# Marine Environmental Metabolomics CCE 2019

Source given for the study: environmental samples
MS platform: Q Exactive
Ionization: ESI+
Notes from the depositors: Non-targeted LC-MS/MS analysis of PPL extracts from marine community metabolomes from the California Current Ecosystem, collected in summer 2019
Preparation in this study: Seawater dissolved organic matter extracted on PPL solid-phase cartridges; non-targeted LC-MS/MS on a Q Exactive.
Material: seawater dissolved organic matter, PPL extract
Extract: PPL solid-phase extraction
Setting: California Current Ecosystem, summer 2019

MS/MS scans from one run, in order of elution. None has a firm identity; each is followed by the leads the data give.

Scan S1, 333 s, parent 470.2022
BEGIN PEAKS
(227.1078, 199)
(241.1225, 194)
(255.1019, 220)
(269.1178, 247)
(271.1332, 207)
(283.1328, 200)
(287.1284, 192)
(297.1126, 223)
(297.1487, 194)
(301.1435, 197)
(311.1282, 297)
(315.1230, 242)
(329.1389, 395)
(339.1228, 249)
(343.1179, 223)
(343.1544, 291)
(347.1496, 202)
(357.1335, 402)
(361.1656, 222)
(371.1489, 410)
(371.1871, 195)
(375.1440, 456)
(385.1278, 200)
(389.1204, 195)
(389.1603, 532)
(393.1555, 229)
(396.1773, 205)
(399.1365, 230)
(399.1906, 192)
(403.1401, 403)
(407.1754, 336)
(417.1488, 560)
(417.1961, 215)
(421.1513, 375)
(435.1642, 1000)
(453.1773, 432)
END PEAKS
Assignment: Ion C22H32NO10+, likely [M+NH4]+ of C22H28O10; structure open. Confidence 0.96.
Peak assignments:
453.1773 C22H29O10+ loss of NH3
421.1513 C21H25O9+ loss of CH7NO
403.1401 C21H23O8+ loss of CH9NO2
399.1906 C19H29NO8+•
393.1555 C20H25O8+ loss of C2H7NO2
389.1603 C21H25O7+ loss of CH7NO3
375.1440 C20H23O7+ loss of C2H9NO3
361.1656 C20H25O6+ loss of C2H7NO4
357.1335 C20H21O6+ loss of C2H11NO4
347.1496 C19H23O6+ loss of C3H9NO4
343.1544 C20H23O5+ loss of C2H9NO5
343.1179 C19H19O6+ loss of C3H13NO4
339.1228 C20H19O5+ loss of C2H13NO5
329.1389 C19H21O5+ loss of C3H11NO5
311.1282 C19H19O4+ loss of C3H13NO6
297.1487 C19H21O3+ loss of C3H11NO7
287.1284 C17H19O4+ loss of C5H13NO6
271.1332 C17H19O3+ loss of C5H13NO7
255.1019 C16H15O3+
241.1225 C16H17O2+
227.1078 C15H15O2+

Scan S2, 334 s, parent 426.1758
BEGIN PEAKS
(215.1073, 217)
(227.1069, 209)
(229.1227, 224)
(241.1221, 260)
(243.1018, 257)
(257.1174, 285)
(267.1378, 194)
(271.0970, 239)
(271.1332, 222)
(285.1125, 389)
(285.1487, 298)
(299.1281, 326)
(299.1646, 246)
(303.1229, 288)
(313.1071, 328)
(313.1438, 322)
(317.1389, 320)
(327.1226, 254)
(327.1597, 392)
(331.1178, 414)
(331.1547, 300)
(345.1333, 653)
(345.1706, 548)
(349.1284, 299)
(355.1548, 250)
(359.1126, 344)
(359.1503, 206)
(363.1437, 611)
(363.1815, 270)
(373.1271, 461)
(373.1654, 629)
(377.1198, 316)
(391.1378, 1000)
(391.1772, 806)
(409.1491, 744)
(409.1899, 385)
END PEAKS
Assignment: Ion C20H28NO9+, likely [M+NH4]+ of C20H24O9; structure open.

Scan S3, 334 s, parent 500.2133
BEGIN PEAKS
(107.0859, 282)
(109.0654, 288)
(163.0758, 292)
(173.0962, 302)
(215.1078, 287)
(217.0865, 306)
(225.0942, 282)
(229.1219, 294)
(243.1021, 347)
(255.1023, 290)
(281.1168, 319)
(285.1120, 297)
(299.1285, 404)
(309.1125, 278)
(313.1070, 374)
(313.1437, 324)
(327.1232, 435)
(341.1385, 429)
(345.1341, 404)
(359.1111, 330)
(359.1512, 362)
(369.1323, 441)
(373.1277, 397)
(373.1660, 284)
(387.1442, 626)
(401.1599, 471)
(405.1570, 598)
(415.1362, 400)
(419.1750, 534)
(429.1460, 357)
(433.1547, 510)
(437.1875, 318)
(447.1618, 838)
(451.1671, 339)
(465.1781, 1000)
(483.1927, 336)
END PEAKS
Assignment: Ion formula probably C23H34NO11+.

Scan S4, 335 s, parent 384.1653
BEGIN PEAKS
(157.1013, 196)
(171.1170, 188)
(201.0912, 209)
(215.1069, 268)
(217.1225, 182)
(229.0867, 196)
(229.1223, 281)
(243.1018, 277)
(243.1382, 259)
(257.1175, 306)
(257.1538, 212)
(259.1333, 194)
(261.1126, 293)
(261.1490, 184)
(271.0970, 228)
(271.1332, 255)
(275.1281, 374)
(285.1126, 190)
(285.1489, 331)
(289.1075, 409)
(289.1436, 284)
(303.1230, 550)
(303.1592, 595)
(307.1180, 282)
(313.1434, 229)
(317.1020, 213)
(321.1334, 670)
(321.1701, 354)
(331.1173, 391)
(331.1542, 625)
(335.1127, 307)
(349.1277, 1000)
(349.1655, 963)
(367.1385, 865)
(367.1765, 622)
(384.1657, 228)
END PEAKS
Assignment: Ion C18H26NO8+, likely [M+NH4]+ of C18H22O8; structure open. Confidence 0.97.
Peak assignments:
384.1657 C18H26NO8+ (precursor)
335.1127 C17H19O7+ loss of CH7NO
321.1334 C17H21O6+ loss of CH5NO2
317.1020 C17H17O6+ loss of CH9NO2
307.1180 C16H19O6+ loss of C2H7NO2
303.1230 C17H19O5+ loss of CH7NO3
289.1436 C17H21O4+ loss of CH5NO4
289.1075 C16H17O5+ loss of C2H9NO3
285.1126 C17H17O4+ loss of CH9NO4
275.1281 C16H19O4+ loss of C2H7NO4
271.1332 C17H19O3+ loss of CH7NO5
271.0970 C16H15O4+ loss of C2H11NO4
261.1490 C16H21O3+ loss of C2H5NO5
261.1126 C15H17O4+ loss of C3H9NO4
259.1333 C16H19O3+ loss of C2H7NO5
257.1538 C17H21O2+ loss of CH5NO6
257.1175 C16H17O3+ loss of C2H9NO5
243.1382 C16H19O2+ loss of C2H7NO6
243.1018 C15H15O3+ loss of C3H11NO5
229.1223 C15H17O2+ loss of C3H9NO6
217.1225 C14H17O2+ loss of C4H9NO6
215.1069 C14H15O2+ loss of C4H11NO6
201.0912 C13H13O2+ loss of C5H13NO6
171.1170 C13H15+
157.1013 C12H13+

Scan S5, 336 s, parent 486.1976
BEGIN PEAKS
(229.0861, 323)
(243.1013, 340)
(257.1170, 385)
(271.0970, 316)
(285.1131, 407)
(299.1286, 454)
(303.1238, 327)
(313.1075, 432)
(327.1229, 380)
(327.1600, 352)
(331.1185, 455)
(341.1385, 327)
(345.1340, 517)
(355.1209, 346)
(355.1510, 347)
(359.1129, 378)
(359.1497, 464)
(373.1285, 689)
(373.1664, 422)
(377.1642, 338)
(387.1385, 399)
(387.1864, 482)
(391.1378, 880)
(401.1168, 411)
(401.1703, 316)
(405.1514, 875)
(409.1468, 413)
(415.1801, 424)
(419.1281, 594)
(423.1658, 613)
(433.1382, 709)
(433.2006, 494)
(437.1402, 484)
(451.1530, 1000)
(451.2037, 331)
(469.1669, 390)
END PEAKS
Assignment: Ion formula C22H32NO11+; adduct and structure open. A better scan would help confirm this.

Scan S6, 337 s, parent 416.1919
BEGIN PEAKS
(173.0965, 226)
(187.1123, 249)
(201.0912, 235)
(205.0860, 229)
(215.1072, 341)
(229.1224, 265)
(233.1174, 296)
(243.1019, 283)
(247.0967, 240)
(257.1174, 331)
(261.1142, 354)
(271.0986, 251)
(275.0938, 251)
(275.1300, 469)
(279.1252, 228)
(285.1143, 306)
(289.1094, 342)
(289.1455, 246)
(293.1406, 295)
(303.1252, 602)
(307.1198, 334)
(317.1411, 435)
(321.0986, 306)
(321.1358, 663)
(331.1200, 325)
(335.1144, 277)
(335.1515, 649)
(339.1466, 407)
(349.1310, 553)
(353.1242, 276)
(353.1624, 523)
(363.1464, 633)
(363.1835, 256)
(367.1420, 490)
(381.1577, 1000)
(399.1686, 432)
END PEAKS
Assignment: Ion C19H30NO9+, likely [M+NH4]+ of C19H26O9; structure open.

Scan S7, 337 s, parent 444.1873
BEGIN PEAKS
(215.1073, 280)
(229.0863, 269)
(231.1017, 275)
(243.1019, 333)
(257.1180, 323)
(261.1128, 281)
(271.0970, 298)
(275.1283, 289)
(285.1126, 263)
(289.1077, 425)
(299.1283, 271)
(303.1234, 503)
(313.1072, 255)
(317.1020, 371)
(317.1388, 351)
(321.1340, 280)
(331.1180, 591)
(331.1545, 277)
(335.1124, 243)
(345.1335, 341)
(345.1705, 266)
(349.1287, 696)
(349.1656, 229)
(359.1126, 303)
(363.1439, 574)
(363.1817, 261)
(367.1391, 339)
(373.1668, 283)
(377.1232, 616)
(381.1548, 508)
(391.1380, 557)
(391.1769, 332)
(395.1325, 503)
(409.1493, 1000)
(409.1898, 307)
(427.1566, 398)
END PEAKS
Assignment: Ion C20H30NO10+, likely [M+NH4]+ of C20H26O10; structure open. A better scan would help confirm this. Confidence 0.91.
Peak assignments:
381.1548 C19H25O8+ loss of CH5NO2
377.1232 C19H21O8+ loss of CH9NO2
367.1391 C18H23O8+ loss of C2H7NO2
363.1439 C19H23O7+ loss of CH7NO3
359.1126 C19H19O7+ loss of CH11NO3
349.1656 C19H25O6+ loss of CH5NO4
349.1287 C18H21O7+ loss of C2H9NO3
345.1335 C19H21O6+ loss of CH9NO4
331.1545 C19H23O5+ loss of CH7NO5
331.1180 C18H19O6+ loss of C2H11NO4
321.1340 C17H21O6+ loss of C3H9NO4
317.1388 C18H21O5+ loss of C2H9NO5
317.1020 C17H17O6+ loss of C3H13NO4
313.1072 C18H17O5+ loss of C2H13NO5
303.1234 C17H19O5+ loss of C3H11NO5
299.1283 C18H19O4+ loss of C2H11NO6
285.1126 C17H17O4+ loss of C3H13NO6
275.1283 C16H19O4+ loss of C4H11NO6
261.1128 C15H17O4+ loss of C5H13NO6
243.1019 C15H15O3+
231.1017 C14H15O3+
229.0863 C14H13O3+
215.1073 C14H15O2+

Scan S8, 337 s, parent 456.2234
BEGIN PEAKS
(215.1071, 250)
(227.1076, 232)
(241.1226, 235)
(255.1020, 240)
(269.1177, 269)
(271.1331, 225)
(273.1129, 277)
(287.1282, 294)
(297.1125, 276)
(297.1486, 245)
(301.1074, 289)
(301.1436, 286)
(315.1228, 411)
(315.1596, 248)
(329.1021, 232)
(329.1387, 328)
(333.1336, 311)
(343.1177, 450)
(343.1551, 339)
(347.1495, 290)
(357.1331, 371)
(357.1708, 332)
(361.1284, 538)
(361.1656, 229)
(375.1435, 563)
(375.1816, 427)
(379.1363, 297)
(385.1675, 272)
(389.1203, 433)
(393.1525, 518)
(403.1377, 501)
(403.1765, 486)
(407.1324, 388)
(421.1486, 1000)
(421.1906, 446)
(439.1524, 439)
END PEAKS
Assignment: Ion C22H34NO9+, likely [M+NH4]+ of C22H30O9; structure open.
